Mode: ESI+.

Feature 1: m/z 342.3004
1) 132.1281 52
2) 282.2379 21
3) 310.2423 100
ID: Tentative composition C20H40NO3+. Much of the strong signal is not assigned to this ion. Observed at 530 s.

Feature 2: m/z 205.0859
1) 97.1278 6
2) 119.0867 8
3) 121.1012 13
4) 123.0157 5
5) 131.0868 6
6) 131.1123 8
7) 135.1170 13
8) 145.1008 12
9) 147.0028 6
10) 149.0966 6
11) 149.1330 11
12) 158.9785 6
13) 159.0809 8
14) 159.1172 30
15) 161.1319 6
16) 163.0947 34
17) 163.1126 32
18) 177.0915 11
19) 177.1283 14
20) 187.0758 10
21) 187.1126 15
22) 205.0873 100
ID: Tentative composition C12H13O3+. This scan alone may not settle the call. Observed at 539 s.

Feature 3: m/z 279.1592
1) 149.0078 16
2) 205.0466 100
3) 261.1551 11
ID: The ion is C16H23O4+. This scan alone may not settle the call. Much of the strong signal is not assigned to this ion. Observed at 584 s.

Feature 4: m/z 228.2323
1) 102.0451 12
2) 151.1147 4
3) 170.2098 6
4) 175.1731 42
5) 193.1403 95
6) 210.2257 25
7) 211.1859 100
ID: The ion is C14H30NO+. This scan alone may not settle the call. Observed at 574 s.

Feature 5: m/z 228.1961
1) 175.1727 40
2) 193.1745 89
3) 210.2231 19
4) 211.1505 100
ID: The ion is C13H26NO2+. This scan alone may not settle the call. Much of the strong signal is not assigned to this ion. Observed at 613 s.

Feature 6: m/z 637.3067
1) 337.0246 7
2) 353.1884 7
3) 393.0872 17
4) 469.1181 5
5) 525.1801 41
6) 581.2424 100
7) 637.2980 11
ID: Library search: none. Tentative formulas, best first: C33H51O8P2+, score 0.17. Observed at 538 s.

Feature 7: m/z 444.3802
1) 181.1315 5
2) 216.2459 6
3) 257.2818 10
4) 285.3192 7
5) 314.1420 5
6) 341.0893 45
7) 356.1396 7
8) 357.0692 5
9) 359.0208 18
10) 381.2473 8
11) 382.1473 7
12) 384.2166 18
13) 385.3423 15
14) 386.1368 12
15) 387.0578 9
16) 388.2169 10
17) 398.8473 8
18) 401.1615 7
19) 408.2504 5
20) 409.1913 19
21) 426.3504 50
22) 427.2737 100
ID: Likely siloxane background ion. This scan alone may not settle the call. Confidence 0.93. Observed at 611 s.

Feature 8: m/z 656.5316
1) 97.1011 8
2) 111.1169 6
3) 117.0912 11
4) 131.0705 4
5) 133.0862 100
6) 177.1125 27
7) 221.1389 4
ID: [M+NH4]+ of C34H70O10; a weak lead is CCCCCCCCCCCCCCCCOCCOCCOCCOCCOCCOCCOCCOCCOCCO or something close to it. Class: Organooxygen compounds. Confidence 0.63. Observed at 604 s.
Annotated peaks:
97.1011 = C7H13+
111.1169 = C8H15+
117.0912 = C6H13O2+
Structure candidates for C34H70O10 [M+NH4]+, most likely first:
CCCCCCCCCCCCCCCCOCCOCCOCCOCCOCCOCCOCCOCCOCCO 0.63
other 0.37

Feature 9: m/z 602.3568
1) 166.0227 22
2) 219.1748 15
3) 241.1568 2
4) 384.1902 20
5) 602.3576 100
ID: [M+Na]+ of C34H49N3O5, probably Cn1c(=O)n(Cc2cc(C(C)(C)C)c(O)c(C(C)(C)C)c2)c(=O)n(Cc2cc(C(C)(C)C)c(O)c(C(C)(C)C)c2)c1=O. Class: Benzene and substituted derivatives. Confidence 0.77. Observed at 549 s.
Annotated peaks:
166.0227 = C4H5N3NaO3+
219.1748 = C15H23O+ (*Cc1cc(C(C)(C)C)c(O)c(C(C)(C)C)c1)
241.1568 = C15H22NaO+
384.1902 = C19H27N3NaO4+
602.3576 = precursor
Structure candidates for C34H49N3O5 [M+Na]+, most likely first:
Cn1c(=O)n(Cc2cc(C(C)(C)C)c(O)c(C(C)(C)C)c2)c(=O)n(Cc2cc(C(C)(C)C)c(O)c(C(C)(C)C)c2)c1=O 0.77
other 0.23

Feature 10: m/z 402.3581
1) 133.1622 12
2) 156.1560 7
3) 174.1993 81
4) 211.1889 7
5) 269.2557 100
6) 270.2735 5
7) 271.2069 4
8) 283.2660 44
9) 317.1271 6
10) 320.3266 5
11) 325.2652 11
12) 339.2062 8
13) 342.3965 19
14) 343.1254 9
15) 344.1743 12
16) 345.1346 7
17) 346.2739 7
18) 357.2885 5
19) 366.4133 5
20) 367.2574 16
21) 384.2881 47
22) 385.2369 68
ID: The ion is C23H48NO4+. This scan alone may not settle the call. Observed at 628 s.

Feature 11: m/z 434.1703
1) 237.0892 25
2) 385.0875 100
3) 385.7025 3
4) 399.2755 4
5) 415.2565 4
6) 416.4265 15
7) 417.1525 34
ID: Tentative composition C22H26F2N3O2S+. This scan alone may not settle the call. Much of the strong signal is not assigned to this ion. Observed at 605 s.

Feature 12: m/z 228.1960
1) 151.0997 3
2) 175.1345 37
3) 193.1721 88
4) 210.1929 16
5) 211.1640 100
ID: Tentative composition C13H26NO2+. This scan alone may not settle the call. Much of the strong signal is not assigned to this ion. Observed at 583 s.

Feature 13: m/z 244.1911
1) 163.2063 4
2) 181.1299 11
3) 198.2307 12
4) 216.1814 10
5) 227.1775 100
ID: Tentative composition C13H26NO3+. This scan alone may not settle the call. Much of the strong signal is not assigned to this ion. Observed at 617 s.

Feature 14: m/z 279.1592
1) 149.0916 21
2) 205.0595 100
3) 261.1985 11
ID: The ion is C16H23O4+. This scan alone may not settle the call. Much of the strong signal is not assigned to this ion. Observed at 532 s.

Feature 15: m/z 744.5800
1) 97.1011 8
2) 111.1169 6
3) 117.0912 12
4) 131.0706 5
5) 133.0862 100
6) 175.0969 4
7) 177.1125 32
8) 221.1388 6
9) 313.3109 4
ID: [M+NH4]+ of C38H78O12; a weak lead is CCCCCCCCCCCCCCCCOCCOCCOCCOCCOCCOCCOCCOCCOCCOCCOCCO or something close to it. Class: Organooxygen compounds. Confidence 0.62. Observed at 587 s.
Annotated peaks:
97.1011 = C7H13+
111.1169 = C8H15+
117.0912 = C6H13O2+
131.0706 = C6H11O3+
133.0862 = C6H13O3+
177.1125 = C8H17O4+
221.1388 = C10H21O5+
313.3109 = C20H41O2+
Structure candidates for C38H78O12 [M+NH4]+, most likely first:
CCCCCCCCCCCCCCCCOCCOCCOCCOCCOCCOCCOCCOCCOCCOCCOCCO 0.62
other 0.38

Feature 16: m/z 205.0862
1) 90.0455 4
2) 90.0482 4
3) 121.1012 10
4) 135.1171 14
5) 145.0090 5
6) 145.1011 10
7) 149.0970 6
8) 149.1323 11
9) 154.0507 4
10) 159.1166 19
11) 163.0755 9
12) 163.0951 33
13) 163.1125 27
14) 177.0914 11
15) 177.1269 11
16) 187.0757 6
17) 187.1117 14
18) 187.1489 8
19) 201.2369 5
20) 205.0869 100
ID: Tentative composition C12H13O3+. This scan alone may not settle the call. Observed at 617 s.

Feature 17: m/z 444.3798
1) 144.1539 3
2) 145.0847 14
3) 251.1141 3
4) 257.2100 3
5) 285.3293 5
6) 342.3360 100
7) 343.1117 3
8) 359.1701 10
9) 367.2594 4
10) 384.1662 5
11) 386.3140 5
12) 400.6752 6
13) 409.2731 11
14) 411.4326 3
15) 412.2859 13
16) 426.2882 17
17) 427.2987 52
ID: Tentative composition C24H50N3O4+. This scan alone may not settle the call. Confidence 0.69. Observed at 578 s.
Annotated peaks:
342.3360 = C21H44NO2+

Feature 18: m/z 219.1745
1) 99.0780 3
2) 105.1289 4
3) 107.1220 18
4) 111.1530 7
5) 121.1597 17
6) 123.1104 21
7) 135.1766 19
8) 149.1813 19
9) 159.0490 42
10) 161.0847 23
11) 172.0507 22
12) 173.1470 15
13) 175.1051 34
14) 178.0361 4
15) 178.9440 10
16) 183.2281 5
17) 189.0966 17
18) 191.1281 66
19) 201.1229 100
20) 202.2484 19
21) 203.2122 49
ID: Tentative composition C15H23O+. This scan alone may not settle the call. Observed at 555 s.

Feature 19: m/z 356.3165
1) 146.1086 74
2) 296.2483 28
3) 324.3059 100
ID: Tentative composition C21H42NO3+. This scan alone may not settle the call. Much of the strong signal is not assigned to this ion. Observed at 564 s.

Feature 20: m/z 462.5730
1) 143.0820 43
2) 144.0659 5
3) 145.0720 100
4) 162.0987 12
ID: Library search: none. No formula scored well. Fragments with one fitting formula: 144.0659 C6H10NO3+, 143.0820 C6H11N2O2+. Observed at 580 s.

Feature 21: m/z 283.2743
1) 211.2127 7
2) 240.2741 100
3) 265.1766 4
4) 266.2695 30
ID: Tentative composition C17H35N2O+. This scan alone may not settle the call. Much of the strong signal is not assigned to this ion. Observed at 584 s.

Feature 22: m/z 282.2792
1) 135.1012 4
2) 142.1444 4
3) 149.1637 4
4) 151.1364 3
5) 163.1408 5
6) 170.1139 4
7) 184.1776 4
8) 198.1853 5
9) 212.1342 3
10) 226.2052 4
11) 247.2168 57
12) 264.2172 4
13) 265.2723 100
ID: The ion is C18H36NO+. This scan alone may not settle the call. Much of the strong signal is not assigned to this ion. Observed at 576 s.

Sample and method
Acquired on: LTQ Velos ETD
This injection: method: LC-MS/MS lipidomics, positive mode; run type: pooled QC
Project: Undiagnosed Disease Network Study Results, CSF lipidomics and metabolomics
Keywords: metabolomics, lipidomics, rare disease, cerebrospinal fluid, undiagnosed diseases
